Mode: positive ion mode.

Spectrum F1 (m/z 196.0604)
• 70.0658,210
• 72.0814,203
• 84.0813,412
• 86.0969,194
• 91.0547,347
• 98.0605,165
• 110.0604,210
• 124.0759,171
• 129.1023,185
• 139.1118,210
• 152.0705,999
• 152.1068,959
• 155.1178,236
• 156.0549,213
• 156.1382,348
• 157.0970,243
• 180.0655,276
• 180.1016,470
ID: Likely formula C9H9NO4 ([M+H]+, ion C9H10NO4+). Some main peaks are unassigned, so the spectrum may be mixed. It comes off at 8.5 min.

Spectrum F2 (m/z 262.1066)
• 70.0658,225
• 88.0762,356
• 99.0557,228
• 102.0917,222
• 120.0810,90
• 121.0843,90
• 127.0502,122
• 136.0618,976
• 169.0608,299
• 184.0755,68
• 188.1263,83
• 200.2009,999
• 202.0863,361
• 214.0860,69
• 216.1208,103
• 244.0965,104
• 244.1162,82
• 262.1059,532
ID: Losses from the precursor: H2O to 244.0965, C2H4O2 to 202.0863. Fragments with one fitting formula: 136.0618 C5H6N5+, 127.0502 C5H7N2O2+, 120.0810 C8H10N+, 102.0917 C5H12NO+, 99.0557 C4H7N2O+, 88.0762 C4H10NO+. It comes off at 8.5 min.

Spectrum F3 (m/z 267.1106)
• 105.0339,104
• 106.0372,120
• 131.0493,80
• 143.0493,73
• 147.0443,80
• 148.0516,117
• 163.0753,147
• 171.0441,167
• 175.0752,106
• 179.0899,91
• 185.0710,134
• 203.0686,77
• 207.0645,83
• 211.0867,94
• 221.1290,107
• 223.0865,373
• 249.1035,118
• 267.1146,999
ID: Reads as calcium adduct ion (CaC7H21N3O5+). Estimated probability 0.56. It comes off at 8.5 min.

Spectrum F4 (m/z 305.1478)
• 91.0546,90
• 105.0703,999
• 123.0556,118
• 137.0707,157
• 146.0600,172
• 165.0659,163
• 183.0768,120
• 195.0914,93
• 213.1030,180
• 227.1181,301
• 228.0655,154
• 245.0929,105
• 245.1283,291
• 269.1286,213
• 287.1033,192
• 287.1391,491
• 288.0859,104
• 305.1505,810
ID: Reads as metal adduct ion. Estimated probability 0.53. It comes off at 8.5 min.

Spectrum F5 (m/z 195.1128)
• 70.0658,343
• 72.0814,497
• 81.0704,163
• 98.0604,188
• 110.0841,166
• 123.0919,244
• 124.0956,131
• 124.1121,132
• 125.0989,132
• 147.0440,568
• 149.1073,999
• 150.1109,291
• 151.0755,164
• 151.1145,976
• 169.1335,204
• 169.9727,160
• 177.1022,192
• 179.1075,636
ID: Tentative composition C10H15N2O2+. Estimated probability 0.65. It comes off at 8.6 min.
Fragment ions: 177.1022 C10H13N2O+ (loss of H2O); 151.0755 C9H11O2+ (loss of CH4N2); 149.1073 C9H13N2+ (loss of CH2O2); 124.1121 C8H14N+ (loss of C2HNO2); 123.0919 C7H11N2+ (loss of C3H4O2); 98.0604 C5H8NO+ (loss of C5H7NO); 81.0704 C6H9+; 72.0814 C4H10N+; 70.0658 C4H8N+

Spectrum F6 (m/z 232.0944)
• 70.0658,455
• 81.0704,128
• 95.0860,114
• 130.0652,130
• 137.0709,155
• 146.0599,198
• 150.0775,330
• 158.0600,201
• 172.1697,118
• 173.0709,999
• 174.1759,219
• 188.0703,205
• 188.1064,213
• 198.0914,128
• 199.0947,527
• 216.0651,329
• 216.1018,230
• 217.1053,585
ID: Tentative composition C11H15NNaO3+. Another ion of the same compound would help confirm this. Some main peaks are unassigned, so the spectrum may be mixed. It comes off at 8.6 min.

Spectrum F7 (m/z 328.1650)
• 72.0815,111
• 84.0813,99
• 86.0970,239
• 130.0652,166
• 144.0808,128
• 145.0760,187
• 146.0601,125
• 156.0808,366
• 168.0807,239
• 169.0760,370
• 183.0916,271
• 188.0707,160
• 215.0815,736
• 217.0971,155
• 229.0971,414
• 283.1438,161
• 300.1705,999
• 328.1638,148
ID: Reads as calcium adduct ion (CaC12H29N2O4Na+). Estimated probability 0.52. It comes off at 8.6 min.

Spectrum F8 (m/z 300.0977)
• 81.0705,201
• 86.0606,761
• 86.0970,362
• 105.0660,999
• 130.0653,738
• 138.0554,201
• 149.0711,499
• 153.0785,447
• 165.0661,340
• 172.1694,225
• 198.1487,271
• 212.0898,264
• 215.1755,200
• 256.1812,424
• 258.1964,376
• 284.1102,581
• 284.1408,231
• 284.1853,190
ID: Ranked ion formulas (unconfirmed): C15H14N3O4+, score 0.70. The first would be C15H13N3O4 as [M+H]+. Assuming C15H14N3O4+: fragment formulas: 165.0661 C8H9N2O2+, 149.0711 C8H9N2O+, 138.0554 C7H8NO2+, 130.0653 C9H8N+, 86.0606 C4H8NO+, 81.0705 C6H9+. It comes off at 8.6 min.

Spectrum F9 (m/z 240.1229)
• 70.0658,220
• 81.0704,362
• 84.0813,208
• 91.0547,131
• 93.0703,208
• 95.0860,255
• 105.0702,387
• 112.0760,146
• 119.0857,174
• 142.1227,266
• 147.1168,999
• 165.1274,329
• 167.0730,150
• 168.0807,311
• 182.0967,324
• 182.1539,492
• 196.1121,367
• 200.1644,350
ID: Tentative composition C12H18NO4+. This spectrum alone may not be enough to confirm it. Estimated probability 0.76. It comes off at 8.6 min.
Fragment ions: 168.0807 C12H10N+ (loss of H8O4); 167.0730 C12H9N+•; 165.1274 C11H17O+ (loss of CHNO3); 147.1168 C11H15+ (loss of CH3NO4); 142.1227 C8H16NO+ (loss of C4H2O3); 119.0857 C9H11+; 112.0760 C6H10NO+; 105.0702 C8H9+; 95.0860 C7H11+; 93.0703 C7H9+; 91.0547 C7H7+; 84.0813 C5H10N+; 81.0704 C6H9+; 70.0658 C4H8N+

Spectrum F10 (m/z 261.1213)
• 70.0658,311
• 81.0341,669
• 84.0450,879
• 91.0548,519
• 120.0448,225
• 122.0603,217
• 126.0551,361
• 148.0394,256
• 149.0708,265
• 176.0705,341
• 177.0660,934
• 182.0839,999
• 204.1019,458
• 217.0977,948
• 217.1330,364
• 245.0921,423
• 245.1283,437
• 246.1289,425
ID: Losses from the precursor: CO2 to 217.1330. Fragments with one fitting formula: 149.0708 C8H9N2O+, 126.0551 C6H8NO2+, 122.0603 C7H8NO+, 91.0548 C7H7+, 84.0450 C4H6NO+. It comes off at 8.6 min.

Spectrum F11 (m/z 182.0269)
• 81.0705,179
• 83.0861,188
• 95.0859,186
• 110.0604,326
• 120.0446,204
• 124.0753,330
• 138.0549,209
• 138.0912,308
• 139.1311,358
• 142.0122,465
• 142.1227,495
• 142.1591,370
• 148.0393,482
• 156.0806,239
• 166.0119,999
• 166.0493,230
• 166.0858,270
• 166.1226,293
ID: Losses from the precursor: H2S to 148.0393. Fragments with one fitting formula: 110.0604 C6H8NO+. It comes off at 8.6 min.

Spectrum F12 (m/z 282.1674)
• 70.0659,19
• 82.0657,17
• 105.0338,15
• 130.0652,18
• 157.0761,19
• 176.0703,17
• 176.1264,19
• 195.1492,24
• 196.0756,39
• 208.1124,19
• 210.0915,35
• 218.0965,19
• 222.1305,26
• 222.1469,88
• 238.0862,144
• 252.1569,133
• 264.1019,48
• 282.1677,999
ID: Losses from the precursor: CH2O to 252.1569, C2H4O2 to 222.1469. Fragments with one fitting formula: 157.0761 C10H9N2+. It comes off at 8.6 min.

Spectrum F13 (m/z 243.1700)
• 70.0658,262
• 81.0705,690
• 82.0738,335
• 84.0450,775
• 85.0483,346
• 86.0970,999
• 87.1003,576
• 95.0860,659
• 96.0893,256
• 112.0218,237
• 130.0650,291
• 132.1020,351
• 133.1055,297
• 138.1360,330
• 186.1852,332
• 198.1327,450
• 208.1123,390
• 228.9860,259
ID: Fragments with one fitting formula: 132.1020 C6H14NO2+, 95.0860 C7H11+, 86.0970 C5H12N+, 84.0450 C4H6NO+. It comes off at 8.6 min.

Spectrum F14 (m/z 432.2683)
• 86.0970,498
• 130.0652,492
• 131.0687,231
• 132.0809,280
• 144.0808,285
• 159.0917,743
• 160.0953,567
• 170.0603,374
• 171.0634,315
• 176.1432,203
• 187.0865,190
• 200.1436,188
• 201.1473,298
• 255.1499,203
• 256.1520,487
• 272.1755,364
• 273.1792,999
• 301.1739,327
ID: Fragments with one fitting formula: 159.0917 C10H11N2+, 144.0808 C10H10N+, 132.0809 C9H10N+, 130.0652 C9H8N+, 86.0970 C5H12N+. It comes off at 8.6 min.

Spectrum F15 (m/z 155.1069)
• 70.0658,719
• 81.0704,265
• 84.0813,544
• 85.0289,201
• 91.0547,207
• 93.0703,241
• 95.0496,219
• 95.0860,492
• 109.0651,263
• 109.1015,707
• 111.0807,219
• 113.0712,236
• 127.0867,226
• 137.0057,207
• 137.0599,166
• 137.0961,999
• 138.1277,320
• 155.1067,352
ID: Losses from the precursor: H2O to 137.0961, CH2O2 to 109.1015, C2H6O to 109.0651, C2H4O2 to 95.0860. Fragments with one fitting formula: 137.0961 C9H13O+, 127.0867 C6H11N2O+, 113.0712 C5H9N2O+, 111.0807 C7H11O+, 109.1015 C8H13+, 109.0651 C7H9O+, 95.0860 C7H11+, 95.0496 C6H7O+, 93.0703 C7H9+, 85.0289 C4H5O2+, 84.0813 C5H10N+, 81.0704 C6H9+. It comes off at 8.6 min.

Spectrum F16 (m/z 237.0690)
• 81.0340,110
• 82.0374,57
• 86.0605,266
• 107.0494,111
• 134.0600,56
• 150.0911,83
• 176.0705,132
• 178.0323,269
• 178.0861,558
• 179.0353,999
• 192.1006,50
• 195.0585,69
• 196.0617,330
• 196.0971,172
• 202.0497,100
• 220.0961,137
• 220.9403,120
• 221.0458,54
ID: Fragments with one fitting formula: 150.0911 C9H12NO+, 134.0600 C8H8NO+, 107.0494 C7H7O+, 86.0605 C4H8NO+, 81.0340 C5H5O+. It comes off at 8.7 min.

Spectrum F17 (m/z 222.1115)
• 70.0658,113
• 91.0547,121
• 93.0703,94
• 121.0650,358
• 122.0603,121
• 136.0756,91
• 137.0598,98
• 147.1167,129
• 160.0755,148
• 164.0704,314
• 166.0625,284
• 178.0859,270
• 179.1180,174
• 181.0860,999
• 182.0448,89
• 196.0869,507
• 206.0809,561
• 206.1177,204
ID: Fragments with one fitting formula: 160.0755 C10H10NO+, 147.1167 C11H15+, 137.0598 C8H9O2+, 136.0756 C8H10NO+, 122.0603 C7H8NO+, 121.0650 C8H9O+, 93.0703 C7H9+, 91.0547 C7H7+. It comes off at 8.7 min.

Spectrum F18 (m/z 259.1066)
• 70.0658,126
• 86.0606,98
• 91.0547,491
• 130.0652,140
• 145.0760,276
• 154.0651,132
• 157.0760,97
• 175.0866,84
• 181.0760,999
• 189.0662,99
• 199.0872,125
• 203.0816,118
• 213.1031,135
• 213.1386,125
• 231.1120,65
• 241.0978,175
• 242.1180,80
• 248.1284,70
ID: Tentative composition C14H15N2O3+. Estimated probability 0.72. It comes off at 8.7 min.
Fragment ions: 241.0978 C14H13N2O2+ (loss of H2O); 213.1031 C13H13N2O+ (loss of CH2O2); 203.0816 C11H11N2O2+ (loss of C3H4O); 199.0872 C12H11N2O+ (loss of C2H4O2); 189.0662 C10H9N2O2+ (loss of C4H6O); 181.0760 C12H9N2+ (loss of C2H6O3); 175.0866 C10H11N2O+ (loss of C4H4O2); 157.0760 C10H9N2+; 154.0651 C11H8N+; 145.0760 C9H9N2+; 130.0652 C9H8N+; 91.0547 C7H7+; 86.0606 C4H8NO+; 70.0658 C4H8N+

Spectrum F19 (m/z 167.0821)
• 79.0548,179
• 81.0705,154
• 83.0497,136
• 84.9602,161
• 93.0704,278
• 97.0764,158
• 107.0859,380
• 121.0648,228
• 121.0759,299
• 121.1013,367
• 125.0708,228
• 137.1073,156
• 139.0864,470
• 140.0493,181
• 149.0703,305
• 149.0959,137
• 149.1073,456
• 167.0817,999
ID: Likely formula C8H10N2O2 ([M+H]+, ion C8H11N2O2+). Estimated probability 0.83. It comes off at 8.7 min.
Fragment ions: 167.0817 precursor; 149.0703 C8H9N2O+ (loss of H2O); 139.0864 C7H11N2O+ (loss of CO); 125.0708 C6H9N2O+ (loss of C2H2O); 121.0759 C7H9N2+ (loss of CH2O2); 97.0764 C5H9N2+ (loss of C3H2O2); 93.0704 C7H9+ (loss of CH2N2O2); 83.0497 C5H7O+ (loss of C3H4N2O); 81.0705 C6H9+ (loss of C2H2N2O2); 79.0548 C6H7+ (loss of C2H4N2O2)

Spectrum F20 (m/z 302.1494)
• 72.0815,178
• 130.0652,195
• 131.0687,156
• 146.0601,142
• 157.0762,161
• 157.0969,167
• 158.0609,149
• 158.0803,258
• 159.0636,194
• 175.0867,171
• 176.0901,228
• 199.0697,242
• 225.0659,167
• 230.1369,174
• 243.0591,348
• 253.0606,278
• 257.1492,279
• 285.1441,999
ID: Fragments with one fitting formula: 157.0969 C7H13N2O2+, 157.0762 C10H9N2+, 130.0652 C9H8N+. It comes off at 8.7 min.

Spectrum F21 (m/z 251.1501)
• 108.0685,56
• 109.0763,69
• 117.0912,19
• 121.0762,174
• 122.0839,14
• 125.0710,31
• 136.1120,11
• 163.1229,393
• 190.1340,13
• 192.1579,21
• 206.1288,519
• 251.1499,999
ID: Ranked ion formulas (unconfirmed): C12H19N4O2+, score 0.80. Assuming C12H19N4O2+: fragment formulas: 206.1288 C11H16N3O+, 163.1229 C10H15N2+, 125.0710 C6H9N2O+, 121.0762 C7H9N2+, 109.0763 C6H9N2+. Losses from the precursor: CH3NO to 206.1288. It comes off at 8.7 min.

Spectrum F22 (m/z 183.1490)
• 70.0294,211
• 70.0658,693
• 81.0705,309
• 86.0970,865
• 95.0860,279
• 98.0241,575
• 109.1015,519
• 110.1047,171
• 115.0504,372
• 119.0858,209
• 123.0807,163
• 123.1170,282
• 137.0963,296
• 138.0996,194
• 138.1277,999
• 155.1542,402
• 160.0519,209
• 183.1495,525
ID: Tentative composition C10H19N2O+. This scan alone may not settle the call. Estimated probability 0.69. It comes off at 8.7 min.
Fragment ions: 183.1495 precursor; 155.1542 C9H19N2+ (loss of CO); 138.1277 C9H16N+ (loss of CH3NO); 137.0963 C9H13O+ (loss of CH6N2); 123.1170 C9H15+ (loss of CH4N2O); 123.0807 C8H11O+ (loss of C2H8N2); 119.0858 C9H11+ (loss of CH8N2O); 109.1015 C8H13+ (loss of C2H6N2O); 95.0860 C7H11+ (loss of C3H8N2O); 86.0970 C5H12N+ (loss of C5H7NO); 81.0705 C6H9+; 70.0658 C4H8N+; 70.0294 C3H4NO+

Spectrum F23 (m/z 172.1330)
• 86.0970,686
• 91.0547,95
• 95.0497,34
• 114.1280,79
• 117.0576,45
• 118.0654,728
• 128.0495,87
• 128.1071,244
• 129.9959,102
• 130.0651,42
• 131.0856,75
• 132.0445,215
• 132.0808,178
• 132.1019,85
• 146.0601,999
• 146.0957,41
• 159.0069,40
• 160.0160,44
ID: The ion is C9H18NO2+. Some main peaks are unassigned, so the spectrum may be mixed. It comes off at 8.7 min.

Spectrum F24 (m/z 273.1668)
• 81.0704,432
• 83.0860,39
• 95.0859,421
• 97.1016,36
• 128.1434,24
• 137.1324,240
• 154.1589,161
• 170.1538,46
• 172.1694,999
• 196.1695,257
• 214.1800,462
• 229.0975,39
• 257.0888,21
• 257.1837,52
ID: Fragments with one fitting formula: 154.1589 C10H20N+, 137.1324 C10H17+, 95.0859 C7H11+, 81.0704 C6H9+. It comes off at 8.7 min.

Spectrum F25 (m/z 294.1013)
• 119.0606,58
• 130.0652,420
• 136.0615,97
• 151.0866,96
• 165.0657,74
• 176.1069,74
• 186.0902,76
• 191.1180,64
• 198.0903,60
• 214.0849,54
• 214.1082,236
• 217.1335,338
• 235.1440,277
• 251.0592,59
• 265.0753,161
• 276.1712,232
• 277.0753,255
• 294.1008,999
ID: Losses from the precursor: NH3 to 277.0753. Fragments with one fitting formula: 165.0657 C8H9N2O2+, 151.0866 C8H11N2O+, 136.0615 C5H6N5+, 130.0652 C9H8N+, 119.0606 C7H7N2+. It comes off at 8.7 min.

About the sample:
Organism: Streptomyces scabiei
Instrument: Q Exactive
This injection: medium: modified MYM agar; genotype: wild type; extract: ethyl acetate; strain: 87.22
Study: Streptomyces scabiei 87.22 MYMm/YMSm/OBA positive and negative ionization mode
Keywords: plant pathogen Streptomyces scabiei
